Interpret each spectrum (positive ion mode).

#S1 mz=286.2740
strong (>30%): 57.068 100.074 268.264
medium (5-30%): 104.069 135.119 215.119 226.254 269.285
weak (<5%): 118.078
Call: C17H36NO2+; most likely C17H35NO2 as [M+H]+. No structure assigned. Eluted at 1555 s.
Annotated peaks: 100.074 C5H10NO+; 104.069 C4H10NO2+; 268.264 C17H34NO+

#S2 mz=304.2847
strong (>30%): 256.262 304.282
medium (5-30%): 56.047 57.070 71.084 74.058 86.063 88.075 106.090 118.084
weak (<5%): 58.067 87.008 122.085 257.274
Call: [M+H]+ of C17H37NO3; a weak lead is N,N-bis(2-hydroxyethyl)tridecan-1-amine oxide, CCCCCCCCCCCCC[N+]([O-])(CCO)CCO or something close to it. This scan alone may not settle the call. Eluted at 1565 s.
Annotated peaks: 57.070 C4H9+; 88.075 C4H10NO+; 256.262 C16H34NO+; 304.282 C17H38NO3+ (precursor)
Structure candidates for C17H37NO3 [M+H]+, most likely first: N,N-bis(2-hydroxyethyl)tridecan-1-amine oxide, CCCCCCCCCCCCC[N+]([O-])(CCO)CCO (60%); not listed (40%)

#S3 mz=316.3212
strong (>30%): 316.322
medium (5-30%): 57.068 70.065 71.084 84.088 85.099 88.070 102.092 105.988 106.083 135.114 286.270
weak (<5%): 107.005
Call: Best ion formula, uncertain: C19H42NO2+. This scan alone may not settle the call. Eluted at 1586 s.

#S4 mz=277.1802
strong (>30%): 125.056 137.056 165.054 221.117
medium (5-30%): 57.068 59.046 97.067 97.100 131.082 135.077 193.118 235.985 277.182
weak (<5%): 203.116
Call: Composition C17H25O3+; not identified further. This scan alone may not settle the call. Some main peaks are unassigned, so the spectrum may be mixed. Eluted at 1590 s.

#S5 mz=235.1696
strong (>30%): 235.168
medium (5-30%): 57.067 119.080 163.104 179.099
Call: Composition C15H23O2+; not identified further. This scan alone may not settle the call. Eluted at 1599 s.

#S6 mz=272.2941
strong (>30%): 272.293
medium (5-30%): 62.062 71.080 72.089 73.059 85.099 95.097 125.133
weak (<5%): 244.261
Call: Composition C17H38NO+; not identified further. This scan alone may not settle the call. Eluted at 1606 s.

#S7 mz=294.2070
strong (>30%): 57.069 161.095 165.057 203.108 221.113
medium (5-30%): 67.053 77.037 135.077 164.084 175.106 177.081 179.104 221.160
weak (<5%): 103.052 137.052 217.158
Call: Best ion formula, uncertain: C17H28NO3+. This ion alone may not settle the call. Some main peaks are unassigned, so the spectrum may be mixed. Eluted at 1607 s.

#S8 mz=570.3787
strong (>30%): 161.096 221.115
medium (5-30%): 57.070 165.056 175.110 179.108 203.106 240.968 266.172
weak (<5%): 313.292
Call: Best ion formula, uncertain: C34H52NO6+. This ion alone may not settle the call. Eluted at 1613 s.
Annotated peaks: 57.070 C4H9+; 161.096 C11H13O+; 175.110 C12H15O+; 203.106 C13H15O2+; 221.115 C13H17O3+

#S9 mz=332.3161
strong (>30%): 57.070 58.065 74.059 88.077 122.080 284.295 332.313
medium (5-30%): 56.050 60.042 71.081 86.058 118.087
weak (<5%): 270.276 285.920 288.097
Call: Best ion formula, uncertain: C19H42NO3+. This scan alone may not settle the call. Eluted at 1613 s.
Annotated peaks: 56.050 C3H6N+; 57.070 C4H9+; 58.065 C3H8N+; 74.059 C3H8NO+; 88.077 C4H10NO+; 118.087 C5H12NO2+; 122.080 C4H12NO3+; 284.295 C18H38NO+; 332.313 C19H42NO3+ (precursor)

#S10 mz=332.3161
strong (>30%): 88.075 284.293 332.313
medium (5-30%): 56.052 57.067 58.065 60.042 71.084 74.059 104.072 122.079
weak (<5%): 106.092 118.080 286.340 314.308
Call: Best ion formula, uncertain: C19H42NO3+. This scan alone may not settle the call. Eluted at 1615 s.
Annotated peaks: 58.065 C3H8N+; 71.084 C5H11+; 74.059 C3H8NO+; 88.075 C4H10NO+; 284.293 C18H38NO+; 332.313 C19H42NO3+ (precursor)

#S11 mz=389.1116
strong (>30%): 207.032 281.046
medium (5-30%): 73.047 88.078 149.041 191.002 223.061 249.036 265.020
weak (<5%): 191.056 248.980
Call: Likely siloxane background ion. Eluted at 1621 s.

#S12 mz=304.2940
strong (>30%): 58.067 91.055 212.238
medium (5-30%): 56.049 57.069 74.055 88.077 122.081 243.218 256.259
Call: Small ions: 91.055 C7H7+, 57.069 C4H9+, 56.049 C3H6N+. Often a marker: 91.055 (benzyl or tropylium); isomers are possible. No confident formula. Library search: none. Eluted at 1622 s.

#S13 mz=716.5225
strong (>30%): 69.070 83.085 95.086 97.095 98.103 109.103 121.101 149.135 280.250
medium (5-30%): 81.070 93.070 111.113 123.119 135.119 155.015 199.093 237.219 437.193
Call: C39H75NO8P+; most likely C39H71O8P as [M+NH4]+. No structure assigned. Likely class: Glycerophospholipids. Eluted at 1623 s.
Annotated peaks: 69.070 C5H9+; 81.070 C6H9+; 83.085 C6H11+; 93.070 C7H9+; 95.086 C7H11+; 121.101 C9H13+; 237.219 C16H29O+

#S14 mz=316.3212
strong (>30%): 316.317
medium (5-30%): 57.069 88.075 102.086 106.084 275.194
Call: C19H42NO2+; most likely C19H41NO2 as [M+H]+. No structure assigned. Eluted at 1625 s.

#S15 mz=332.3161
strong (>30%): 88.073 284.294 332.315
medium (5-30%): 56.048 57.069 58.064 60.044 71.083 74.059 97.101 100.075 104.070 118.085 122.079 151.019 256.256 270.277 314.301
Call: Composition C19H42NO3+; not identified further. This scan alone may not settle the call. Eluted at 1628 s.
Annotated peaks: 57.069 C4H9+; 58.064 C3H8N+; 60.044 C2H6NO+; 74.059 C3H8NO+; 97.101 C7H13+; 100.075 C5H10NO+; 104.070 C4H10NO2+; 118.085 C5H12NO2+; 270.277 C17H36NO+; 284.294 C18H38NO+; 314.301 C19H40NO2+; 332.315 C19H42NO3+ (precursor)

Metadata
Organism or sample type: Vibrio cholerae
Acquired on: 6530A Q-TOF LC/MS
Medium: Lysogeny Broth
Strain: O1 El Tor A1552 smooth variant
Title: Vibrio cholerae in planktonic and biofilm growth modes exposed to Ag nanoparticles
